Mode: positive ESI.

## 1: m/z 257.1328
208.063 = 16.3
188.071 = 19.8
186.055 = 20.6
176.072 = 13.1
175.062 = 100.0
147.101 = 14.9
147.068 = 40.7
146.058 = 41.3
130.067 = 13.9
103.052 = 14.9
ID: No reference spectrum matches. No formula scored well. RT 10.4 min.

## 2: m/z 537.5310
362.191 = 8.7
300.306 = 10.6
299.304 = 25.0 (C18H39N2O+)
284.300 = 10.5
283.282 = 29.8
282.279 = 100.0 (C18H36NO+)
282.102 = 7.8
281.306 = 9.0
181.904 = 10.5
176.064 = 10.6
ID: Ion formula probably C34H69N2O2+. This scan alone may not settle the call. RT 10.4 min.
Candidates for C34H68N2O2 [M+H]+, with the chance of each: N-[2-(hexadecanoylamino)ethyl]hexadecanamide, CCCCCCCCCCCCCCCC(=O)NCCNC(=O)CCCCCCCCCCCCCCC: 21%; 2-hexyl-N-[2-(2-hexyldecanoylamino)ethyl]decanamide, CCCCCCCCC(CCCCCC)C(=O)NCCNC(=O)C(CCCCCC)CCCCCCCC: 3%; not listed: 76%

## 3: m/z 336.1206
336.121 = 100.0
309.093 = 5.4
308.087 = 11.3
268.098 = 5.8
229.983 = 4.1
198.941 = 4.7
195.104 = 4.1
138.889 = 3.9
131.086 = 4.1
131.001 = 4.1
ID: The ion is C18H19NNaO4+. This ion alone may not settle the call. RT 5.9 min.

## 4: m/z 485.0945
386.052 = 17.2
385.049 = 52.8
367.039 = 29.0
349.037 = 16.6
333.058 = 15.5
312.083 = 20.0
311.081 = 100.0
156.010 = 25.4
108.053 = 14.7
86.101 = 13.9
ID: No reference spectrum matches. No formula scored well. RT 4.4 min.

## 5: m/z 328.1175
282.069 = 46.4
238.087 = 100.0 (C15H12NO2+ (C3H6O3 lost))
211.091 = 18.0
210.089 = 46.9 (C14H12NO+)
210.054 = 30.8 (C13H8NO2+)
196.074 = 18.2 (C13H10NO+)
182.059 = 24.1 (C12H8NO+)
146.880 = 15.1
130.999 = 26.0
112.987 = 17.6 (C4HO4+)
ID: Ion formula probably C18H18NO5+. RT 3.2 min.

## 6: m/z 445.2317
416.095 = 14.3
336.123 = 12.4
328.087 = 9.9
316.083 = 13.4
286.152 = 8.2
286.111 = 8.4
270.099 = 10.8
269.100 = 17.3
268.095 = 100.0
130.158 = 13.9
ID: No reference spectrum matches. No formula scored well. RT 6.0 min.

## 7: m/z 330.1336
285.095 = 26.4
284.093 = 100.0 (C16H14NO4+ (C2H6O lost))
228.139 = 16.5 (C15H18NO+)
228.102 = 13.1 (C14H14NO2+)
221.040 = 16.7
202.099 = 12.7
178.964 = 13.3
164.927 = 12.7
111.996 = 14.4
86.097 = 12.7 (C5H12N+)
ID: Ion formula probably C18H20NO5+. RT 4.9 min.

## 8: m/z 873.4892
512.142 = 8.1
313.274 = 16.3 (C19H37O3+)
312.259 = 39.1
311.258 = 100.0 (C19H35O3+)
310.793 = 9.3
237.223 = 8.3
178.972 = 8.9 (C4H4O6P+)
176.025 = 8.2
97.105 = 8.6
93.077 = 8.1
ID: Ion formula probably C41H79O15P2+. RT 8.5 min.
Candidates for C41H78O15P2 [M+H]+, with the chance of each: CCCCCCC=CCCCCCCCC(=O)OCC(O)COP(=O)(O)OCC(O)COP(=O)(O)OCC(O)COC(=O)CCCCCCCC=CCCCCCC: 20%; CC=CCCCCCCCCCCCCC(=O)OCC(COP(=O)(O)OCC(O)COP(=O)(O)OCC(O)CO)OC(=O)CCCCCCCC=CCCCCCC: 8%; CCCCCCCCC=CCCCCCC(=O)OCC(O)COP(=O)(O)OCC(O)COP(=O)(O)OCC(O)COC(=O)CCCCCC=CCCCCCCCC: 7%; CCCC=CCC=CCCCCCCCC(=O)OCC(O)COP(=O)(O)OCC(O)COP(=O)(O)OCC(O)COC(=O)CCCCCCCCCCCCCCC: 5%; not listed: 60%

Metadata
Species named by the depositors: Homo sapiens
Acquired on: maXis
Study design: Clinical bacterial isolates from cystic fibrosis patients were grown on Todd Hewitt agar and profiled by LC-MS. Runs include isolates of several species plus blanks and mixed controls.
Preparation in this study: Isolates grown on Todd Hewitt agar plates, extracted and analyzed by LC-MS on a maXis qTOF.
Title: CF Strains Todd Hewitt Agar
